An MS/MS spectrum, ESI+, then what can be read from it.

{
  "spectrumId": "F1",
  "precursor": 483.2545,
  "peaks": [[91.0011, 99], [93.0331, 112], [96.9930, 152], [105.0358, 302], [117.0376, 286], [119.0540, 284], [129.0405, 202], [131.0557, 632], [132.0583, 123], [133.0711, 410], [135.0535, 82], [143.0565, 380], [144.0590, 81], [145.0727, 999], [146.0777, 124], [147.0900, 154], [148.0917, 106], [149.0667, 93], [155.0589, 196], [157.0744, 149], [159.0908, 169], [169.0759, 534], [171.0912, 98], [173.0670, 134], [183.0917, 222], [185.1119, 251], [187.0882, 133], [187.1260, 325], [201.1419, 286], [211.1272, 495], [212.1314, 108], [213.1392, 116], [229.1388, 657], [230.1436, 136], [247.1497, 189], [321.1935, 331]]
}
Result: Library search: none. Formula: undetermined. Fragments with one fitting formula: 171.0912 C11H11N2+, 93.0331 C6H5O+. RT 2.8 min.

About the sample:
Organism or sample type: Pseudo-nitzschia multistriata
Mass spectrometer: impact HD
Material: cells (endometabolome)
Data set: Pseudo-nitzschia multistriata
